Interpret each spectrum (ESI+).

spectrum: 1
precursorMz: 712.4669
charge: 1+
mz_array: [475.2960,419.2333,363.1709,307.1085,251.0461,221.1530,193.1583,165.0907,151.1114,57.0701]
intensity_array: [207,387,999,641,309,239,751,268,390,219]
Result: Tentative formulas, best first: C42H67NO6P+ 0.12. Fragments with one fitting formula: 151.1114 C10H15O+, 57.0701 C4H9+. Eluted at 10.3 min.

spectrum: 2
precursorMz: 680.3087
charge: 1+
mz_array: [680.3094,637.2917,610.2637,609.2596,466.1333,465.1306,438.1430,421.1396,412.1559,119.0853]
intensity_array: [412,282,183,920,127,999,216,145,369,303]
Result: Fragments with one fitting formula: 119.0853 C9H11+. Eluted at 10.3 min.

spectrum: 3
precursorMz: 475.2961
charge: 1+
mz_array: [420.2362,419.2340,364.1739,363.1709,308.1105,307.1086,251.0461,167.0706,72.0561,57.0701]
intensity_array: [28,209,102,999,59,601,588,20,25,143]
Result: C28H44O4P+; most likely C28H43O4P as [M+H]+. No structure assigned. (p = 0.90). Eluted at 10.3 min.
Chance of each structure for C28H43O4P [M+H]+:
  bis(2,4-ditert-butylphenyl) hydrogen phosphate, CC(C)(C)c1ccc(OP(=O)(O)Oc2ccc(C(C)(C)C)cc2C(C)(C)C)c(C(C)(C)C)c1: 0.30
  bis(2,6-ditert-butylphenyl) hydrogen phosphate, CC(C)(C)c1cccc(C(C)(C)C)c1OP(=O)(O)Oc1c(C(C)(C)C)cccc1C(C)(C)C: 0.07
  CC(C)(C)CC(C)(C)c1ccc(OP(=O)(O)Oc2ccc(C(C)(C)CC(C)(C)C)cc2)cc1: 0.04
  bis(3,5-ditert-butylphenyl) hydrogen phosphate, CC(C)(C)c1cc(OP(=O)(O)Oc2cc(C(C)(C)C)cc(C(C)(C)C)c2)cc(C(C)(C)C)c1: 0.03
  something else: 0.56
Fragment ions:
  57.0701 C4H9+
  251.0461 C12H12O4P+
  307.1086 C16H20O4P+
  363.1709 C20H28O4P+
  419.2340 C24H36O4P+ (C4H8 lost)

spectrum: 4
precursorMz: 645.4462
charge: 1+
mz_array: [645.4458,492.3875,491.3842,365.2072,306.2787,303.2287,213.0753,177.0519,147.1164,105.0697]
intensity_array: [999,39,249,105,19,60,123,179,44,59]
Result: Tentative composition C40H62NaO5+. (p = 0.51). Eluted at 10.3 min.
Fragment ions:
  105.0697 C8H9+
  147.1164 C11H15+
  177.0519 C8H10NaO3+
  213.0753 C10H13O5+
  303.2287 C18H32NaO2+
  365.2072 C22H30NaO3+
  491.3842 C32H52NaO2+
  645.4458 C40H62NaO5+ (precursor)

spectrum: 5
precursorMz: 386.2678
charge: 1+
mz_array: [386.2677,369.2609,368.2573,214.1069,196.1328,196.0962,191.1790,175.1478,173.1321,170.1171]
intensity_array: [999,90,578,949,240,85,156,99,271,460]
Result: C24H36NO3+; most likely C24H35NO3 as [M+H]+. No structure assigned. (p = 0.92). Eluted at 10.3 min.
Fragment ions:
  170.1171 C9H16NO2+
  173.1321 C13H17+
  175.1478 C13H19+
  191.1790 C14H23+
  196.0962 C10H14NO3+
  196.1328 C11H18NO2+
  368.2573 C24H34NO2+ (H2O lost)
  386.2677 C24H36NO3+ (precursor)

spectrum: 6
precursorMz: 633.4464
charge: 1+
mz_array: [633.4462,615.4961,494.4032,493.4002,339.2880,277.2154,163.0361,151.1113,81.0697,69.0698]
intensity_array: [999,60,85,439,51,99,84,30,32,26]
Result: Tentative composition C39H62NaO5+. A better scan would help confirm this. (p = 0.69). Eluted at 10.3 min.
Fragment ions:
  69.0698 C5H9+
  81.0697 C6H9+
  151.1113 C10H15O+
  163.0361 C7H8NaO3+
  277.2154 C18H29O2+
  339.2880 C21H39O3+
  493.4002 C32H54NaO2+
  633.4462 C39H62NaO5+ (precursor)

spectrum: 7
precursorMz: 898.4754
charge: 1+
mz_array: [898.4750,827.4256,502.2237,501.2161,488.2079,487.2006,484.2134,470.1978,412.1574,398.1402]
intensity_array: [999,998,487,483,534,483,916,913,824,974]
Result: Unknown. Eluted at 10.4 min.

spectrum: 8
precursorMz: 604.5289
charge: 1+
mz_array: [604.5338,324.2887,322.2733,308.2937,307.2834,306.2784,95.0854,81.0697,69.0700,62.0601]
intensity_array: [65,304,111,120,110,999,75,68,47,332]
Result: Tentative composition C38H70NO4+. A better scan would help confirm this. (p = 0.90). Eluted at 10.4 min.
Fragment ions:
  62.0601 C2H8NO+
  69.0700 C5H9+
  81.0697 C6H9+
  95.0854 C7H11+
  306.2784 C20H36NO+
  308.2937 C20H38NO+
  322.2733 C20H36NO2+
  324.2887 C20H38NO2+
  604.5338 C38H70NO4+ (precursor)

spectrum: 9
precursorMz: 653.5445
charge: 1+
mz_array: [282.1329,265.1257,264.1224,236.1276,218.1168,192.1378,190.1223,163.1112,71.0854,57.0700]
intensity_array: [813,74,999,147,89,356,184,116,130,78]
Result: Tentative composition C38H73N2O6+. This spectrum alone may not be enough to confirm it. (p = 0.57). Eluted at 10.4 min.
Fragment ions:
  57.0700 C4H9+
  71.0854 C5H11+
  163.1112 C11H15O+
  190.1223 C12H16NO+
  192.1378 C12H18NO+
  218.1168 C13H16NO2+
  236.1276 C13H18NO3+
  264.1224 C14H18NO4+
  282.1329 C14H20NO5+

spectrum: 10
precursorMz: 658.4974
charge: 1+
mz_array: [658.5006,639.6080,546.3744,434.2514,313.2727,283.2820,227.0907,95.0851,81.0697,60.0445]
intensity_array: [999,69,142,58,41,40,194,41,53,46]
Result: Fragments with one fitting formula: 95.0851 C7H11+, 81.0697 C6H9+, 60.0445 C2H6NO+. Eluted at 10.4 min.

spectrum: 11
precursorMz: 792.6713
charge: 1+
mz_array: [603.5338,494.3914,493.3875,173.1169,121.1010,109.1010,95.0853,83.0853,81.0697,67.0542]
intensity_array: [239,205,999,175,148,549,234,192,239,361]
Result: Tentative composition C48H90NO7+. Eluted at 10.5 min.
Fragment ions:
  67.0542 C5H7+
  81.0697 C6H9+
  83.0853 C6H11+
  95.0853 C7H11+
  109.1010 C8H13+
  121.1010 C9H13+
  173.1169 C9H17O3+
  493.3875 C30H53O5+
  603.5338 C39H71O4+

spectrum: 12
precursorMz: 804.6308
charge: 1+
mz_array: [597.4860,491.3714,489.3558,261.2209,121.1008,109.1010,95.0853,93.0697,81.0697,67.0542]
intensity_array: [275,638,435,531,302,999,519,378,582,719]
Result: Tentative composition C48H86NO8+. Eluted at 10.5 min.
Fragment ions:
  67.0542 C5H7+
  81.0697 C6H9+
  93.0697 C7H9+
  95.0853 C7H11+
  109.1010 C8H13+
  121.1008 C9H13+
  261.2209 C18H29O+
  489.3558 C30H49O5+
  491.3714 C30H51O5+
  597.4860 C39H65O4+

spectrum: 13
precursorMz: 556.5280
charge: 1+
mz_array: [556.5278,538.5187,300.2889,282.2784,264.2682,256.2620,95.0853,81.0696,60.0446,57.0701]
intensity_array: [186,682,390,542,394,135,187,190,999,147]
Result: Probably Cer 34:0;O3, C34H69NO4, as [M+H]+. (p = 0.71). Eluted at 10.5 min.
Fragment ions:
  57.0701 C4H9+
  60.0446 C2H6NO+
  81.0696 C6H9+
  95.0853 C7H11+
  256.2620 C16H34NO+
  264.2682 C18H34N+
  282.2784 C18H36NO+
  300.2889 C18H38NO2+
  538.5187 C34H68NO3+ (H2O lost)
  556.5278 C34H70NO4+ (precursor)

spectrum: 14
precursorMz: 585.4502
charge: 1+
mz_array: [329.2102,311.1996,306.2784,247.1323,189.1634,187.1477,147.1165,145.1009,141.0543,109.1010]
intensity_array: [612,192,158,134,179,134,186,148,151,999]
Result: C37H61O5+; most likely C37H60O5 as [M+H]+. No structure assigned. (p = 0.77). Eluted at 10.5 min.
Fragment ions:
  109.1010 C8H13+
  141.0543 C7H9O3+
  145.1009 C11H13+
  147.1165 C11H15+
  187.1477 C14H19+
  189.1634 C14H21+
  247.1323 C15H19O3+
  311.1996 C21H27O2+
  329.2102 C21H29O3+

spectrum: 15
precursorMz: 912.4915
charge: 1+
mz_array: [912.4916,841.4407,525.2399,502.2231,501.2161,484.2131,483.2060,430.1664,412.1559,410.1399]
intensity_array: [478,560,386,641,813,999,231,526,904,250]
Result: Unknown. Eluted at 10.5 min.

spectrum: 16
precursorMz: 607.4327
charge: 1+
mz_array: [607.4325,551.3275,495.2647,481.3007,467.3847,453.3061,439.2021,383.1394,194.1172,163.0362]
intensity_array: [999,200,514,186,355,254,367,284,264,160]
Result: Tentative composition C37H60NaO5+. A better scan would help confirm this. Much of the strong signal is not assigned to this ion. Eluted at 10.5 min.

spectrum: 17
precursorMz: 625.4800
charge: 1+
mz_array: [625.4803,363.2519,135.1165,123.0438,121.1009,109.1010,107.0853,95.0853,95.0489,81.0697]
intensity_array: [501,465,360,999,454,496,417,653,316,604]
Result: C40H65O5+; most likely C40H64O5 as [M+H]+. No structure assigned. A better scan would help confirm this. (p = 0.74). Eluted at 10.5 min.
Fragment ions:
  81.0697 C6H9+
  95.0489 C6H7O+
  95.0853 C7H11+
  107.0853 C8H11+
  109.1010 C8H13+
  121.1009 C9H13+
  123.0438 C7H7O2+
  135.1165 C10H15+
  363.2519 C22H35O4+
  625.4803 C40H65O5+ (precursor)

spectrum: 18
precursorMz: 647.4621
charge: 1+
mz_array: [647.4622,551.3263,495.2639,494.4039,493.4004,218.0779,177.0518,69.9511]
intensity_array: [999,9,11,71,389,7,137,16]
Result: Tentative composition C37H68KO6+. This ion alone may not settle the call. (p = 0.60). Eluted at 10.5 min.
Fragment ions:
  493.4004 C29H58KO3+
  647.4622 C37H68KO6+ (precursor)

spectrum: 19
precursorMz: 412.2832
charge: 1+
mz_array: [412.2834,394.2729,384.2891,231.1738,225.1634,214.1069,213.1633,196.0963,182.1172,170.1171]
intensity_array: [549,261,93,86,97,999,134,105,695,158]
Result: Composition C26H38NO3+; not identified further. Class: Prenol lipids. (p = 0.99). Eluted at 10.6 min.
Fragment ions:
  170.1171 C9H16NO2+
  182.1172 C10H16NO2+
  196.0963 C10H14NO3+
  213.1633 C16H21+
  225.1634 C17H21+
  231.1738 C16H23O+
  384.2891 C25H38NO2+ (CO lost)
  394.2729 C26H36NO2+ (H2O lost)
  412.2834 C26H38NO3+ (precursor)

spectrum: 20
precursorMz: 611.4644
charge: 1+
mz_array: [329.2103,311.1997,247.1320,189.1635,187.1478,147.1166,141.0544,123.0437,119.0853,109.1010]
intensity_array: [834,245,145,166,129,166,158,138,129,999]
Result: Tentative formulas, best first: C39H63O5+ 0.56. If C39H63O5+: main product ions: 329.2103 C21H29O3+, 311.1997 C21H27O2+, 247.1320 C15H19O3+, 189.1635 C14H21+, 187.1478 C14H19+, 147.1166 C11H15+, 141.0544 C7H9O3+, 123.0437 C7H7O2+, 119.0853 C9H11+, 109.1010 C8H13+. Eluted at 10.6 min.

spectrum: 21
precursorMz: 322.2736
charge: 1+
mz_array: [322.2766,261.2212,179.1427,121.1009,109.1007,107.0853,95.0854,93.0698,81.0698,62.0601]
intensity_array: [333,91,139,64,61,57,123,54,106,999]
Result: Tentatively the lipid NAE 18:3 (C20H35NO2, [M+H]+). (p = 0.95). Eluted at 10.6 min.
Fragment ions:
  62.0601 C2H8NO+
  81.0698 C6H9+
  93.0698 C7H9+
  95.0854 C7H11+
  107.0853 C8H11+
  109.1007 C8H13+
  121.1009 C9H13+
  179.1427 C12H19O+
  261.2212 C18H29O+ (C2H7NO lost)
  322.2766 C20H36NO2+ (precursor)

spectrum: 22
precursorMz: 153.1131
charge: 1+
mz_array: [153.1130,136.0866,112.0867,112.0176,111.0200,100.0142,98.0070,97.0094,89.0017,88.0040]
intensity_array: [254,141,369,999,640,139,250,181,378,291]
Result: Composition C7H13N4+; not identified further. Much of the strong signal is not assigned to this ion. Eluted at 10.6 min.

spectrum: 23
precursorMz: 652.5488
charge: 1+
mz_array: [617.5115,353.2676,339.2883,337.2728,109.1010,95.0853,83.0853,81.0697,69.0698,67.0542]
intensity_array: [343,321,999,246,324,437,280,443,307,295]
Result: Tentative composition C39H74NO6+. Eluted at 10.6 min.
Fragment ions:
  67.0542 C5H7+
  69.0698 C5H9+
  81.0697 C6H9+
  83.0853 C6H11+
  95.0853 C7H11+
  109.1010 C8H13+
  337.2728 C21H37O3+
  339.2883 C21H39O3+
  353.2676 C21H37O4+
  617.5115 C39H69O5+ (H2O + NH3 lost)

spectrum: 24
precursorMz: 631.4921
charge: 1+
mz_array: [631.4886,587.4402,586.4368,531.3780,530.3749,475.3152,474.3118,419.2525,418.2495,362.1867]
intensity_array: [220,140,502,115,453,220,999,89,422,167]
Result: Tentative composition C37H68NaO6+. A better scan would help confirm this. Much of the strong signal is not assigned to this ion. Eluted at 10.6 min.

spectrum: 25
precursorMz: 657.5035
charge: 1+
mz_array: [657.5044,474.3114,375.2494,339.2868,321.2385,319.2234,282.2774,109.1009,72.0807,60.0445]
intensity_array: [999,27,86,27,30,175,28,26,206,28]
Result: C39H70NaO6+; most likely C39H70O6 as [M+Na]+. No structure assigned. A better scan would help confirm this. (p = 0.78). Eluted at 10.6 min.
Fragment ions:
  109.1009 C8H13+
  319.2234 C18H32NaO3+
  321.2385 C18H34NaO3+
  339.2868 C19H40NaO3+
  375.2494 C21H36NaO4+
  657.5044 C39H70NaO6+ (precursor)

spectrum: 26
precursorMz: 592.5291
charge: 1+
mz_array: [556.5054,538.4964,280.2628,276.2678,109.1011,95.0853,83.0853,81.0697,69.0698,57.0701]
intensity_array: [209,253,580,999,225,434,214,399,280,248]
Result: Tentative composition C37H70NO4+. (p = 0.81). Eluted at 10.6 min.
Fragment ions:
  57.0701 C4H9+
  69.0698 C5H9+
  81.0697 C6H9+
  83.0853 C6H11+
  95.0853 C7H11+
  109.1011 C8H13+
  276.2678 C19H34N+
  280.2628 C18H34NO+
  538.4964 C37H64NO+ (3 H2O lost)

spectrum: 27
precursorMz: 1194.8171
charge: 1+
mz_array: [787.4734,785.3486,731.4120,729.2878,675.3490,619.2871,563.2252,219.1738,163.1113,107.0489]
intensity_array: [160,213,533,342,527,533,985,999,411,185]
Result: [M+NH4]+ of C73H108O12, probably Antioxidant 1010, CC(C)(C)c1cc(CCC(=O)OCC(COC(=O)CCc2cc(C(C)(C)C)c(O)c(C(C)(C)C)c2)(COC(=O)CCc2cc(C(C)(C)C)c(O)c(C(C)(C)C)c2)COC(=O)CCc2cc(C(C)(C)C)c(O)c(C(C)(C)C)c2)cc(C(C)(C)C)c1O. (p = 0.84). Eluted at 10.6 min.
Chance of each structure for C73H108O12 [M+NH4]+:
  Antioxidant 1010, CC(C)(C)c1cc(CCC(=O)OCC(COC(=O)CCc2cc(C(C)(C)C)c(O)c(C(C)(C)C)c2)(COC(=O)CCc2cc(C(C)(C)C)c(O)c(C(C)(C)C)c2)COC(=O)CCc2cc(C(C)(C)C)c(O)c(C(C)(C)C)c2)cc(C(C)(C)C)c1O: 0.84
  something else: 0.16
Fragment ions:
  107.0489 C7H7O+ hydroxybenzyl
  163.1113 C11H15O+
  219.1738 C15H23O+
  675.3490 C40H51O9+
  729.2878 C41H45O12+
  731.4120 C44H59O9+
  785.3486 C45H53O12+
  787.4734 C48H67O9+

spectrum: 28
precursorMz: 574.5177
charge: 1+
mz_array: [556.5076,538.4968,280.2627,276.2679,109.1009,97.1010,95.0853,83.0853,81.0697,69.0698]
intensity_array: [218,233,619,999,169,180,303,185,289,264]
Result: Probably Cer 37:4;O2, C37H67NO3, as [M+H]+. (p = 0.79). Eluted at 10.6 min.
Fragment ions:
  69.0698 C5H9+
  81.0697 C6H9+
  83.0853 C6H11+
  95.0853 C7H11+
  97.1010 C7H13+
  109.1009 C8H13+
  276.2679 C19H34N+
  280.2627 C18H34NO+
  538.4968 C37H64NO+ (2 H2O lost)
  556.5076 C37H66NO2+ (H2O lost)

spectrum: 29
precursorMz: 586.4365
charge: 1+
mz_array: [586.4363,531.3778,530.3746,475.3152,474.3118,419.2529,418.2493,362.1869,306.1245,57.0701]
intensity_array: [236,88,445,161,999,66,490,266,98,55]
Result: C36H61NO3P+; most likely C36H60NO3P as [M+H]+. No structure assigned. Class: Benzene and substituted derivatives. (p = 0.83). Eluted at 10.7 min.
Chance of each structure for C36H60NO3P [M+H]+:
  CCCCN(CCCC)P(=O)(Oc1ccc(C(C)(C)C)cc1C(C)(C)C)Oc1ccc(C(C)(C)C)cc1C(C)(C)C (in silico): 0.11
  CC(C)(C)c1cc(C(C)(C)C)c(OP(N)(=O)Oc2c(C(C)(C)C)cc(C(C)(C)C)cc2C(C)(C)C)c(C(C)(C)C)c1 (in silico): 0.03
  something else: 0.86
Fragment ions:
  57.0701 C4H9+
  306.1245 C16H21NO3P+
  362.1869 C20H29NO3P+
  418.2493 C24H37NO3P+
  474.3118 C28H45NO3P+
  530.3746 C32H53NO3P+ (C4H8 lost)
  586.4363 C36H61NO3P+ (precursor)

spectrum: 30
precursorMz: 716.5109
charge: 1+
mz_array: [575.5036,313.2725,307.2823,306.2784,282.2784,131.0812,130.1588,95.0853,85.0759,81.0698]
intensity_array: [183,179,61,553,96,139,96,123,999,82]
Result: Fragments with one fitting formula: 131.0812 C5H11N2O2+, 130.1588 C8H20N+, 95.0853 C7H11+, 85.0759 C4H9N2+, 81.0698 C6H9+. Eluted at 10.7 min.

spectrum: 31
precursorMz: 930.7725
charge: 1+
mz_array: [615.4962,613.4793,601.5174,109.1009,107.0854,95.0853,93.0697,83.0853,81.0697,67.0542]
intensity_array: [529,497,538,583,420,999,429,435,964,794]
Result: C57H104NO8+; most likely C57H100O8 as [M+NH4]+. No structure assigned. (p = 0.87). Eluted at 10.7 min.
Fragment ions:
  67.0542 C5H7+
  81.0697 C6H9+
  83.0853 C6H11+
  93.0697 C7H9+
  95.0853 C7H11+
  107.0854 C8H11+
  109.1009 C8H13+
  601.5174 C39H69O4+
  613.4793 C39H65O5+
  615.4962 C39H67O5+

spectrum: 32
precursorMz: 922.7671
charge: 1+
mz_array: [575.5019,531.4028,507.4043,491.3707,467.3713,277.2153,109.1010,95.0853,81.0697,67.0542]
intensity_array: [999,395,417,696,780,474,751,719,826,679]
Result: Tentative composition C55H104NO9+. Eluted at 10.7 min.
Fragment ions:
  67.0542 C5H7+
  81.0697 C6H9+
  95.0853 C7H11+
  109.1010 C8H13+
  277.2153 C18H29O2+
  467.3713 C28H51O5+
  491.3707 C30H51O5+
  507.4043 C31H55O5+
  575.5019 C37H67O4+

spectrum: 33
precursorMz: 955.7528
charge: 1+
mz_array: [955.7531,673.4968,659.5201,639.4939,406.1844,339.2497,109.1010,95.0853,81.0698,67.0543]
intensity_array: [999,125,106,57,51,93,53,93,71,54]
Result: Tentative composition C57H104NaO9+. (p = 0.55). Eluted at 10.7 min.
Fragment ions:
  67.0543 C5H7+
  81.0698 C6H9+
  95.0853 C7H11+
  109.1010 C8H13+
  339.2497 C18H36NaO4+
  639.4939 C39H68NaO5+
  659.5201 C39H72NaO6+
  955.7531 C57H104NaO9+ (precursor)

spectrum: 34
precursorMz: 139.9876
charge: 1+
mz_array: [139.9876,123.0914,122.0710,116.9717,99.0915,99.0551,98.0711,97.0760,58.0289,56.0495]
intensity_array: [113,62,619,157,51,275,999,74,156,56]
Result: No confident match or formula. Eluted at 10.7 min.

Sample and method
Mass spectrometer: Q Exactive
Preparation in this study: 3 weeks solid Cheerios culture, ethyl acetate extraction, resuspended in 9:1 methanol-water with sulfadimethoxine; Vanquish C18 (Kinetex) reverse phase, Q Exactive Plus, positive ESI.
Run type: pooled QC
Method: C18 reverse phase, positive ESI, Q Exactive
Study: Chemical and Genetic Fungal Diversity
Repository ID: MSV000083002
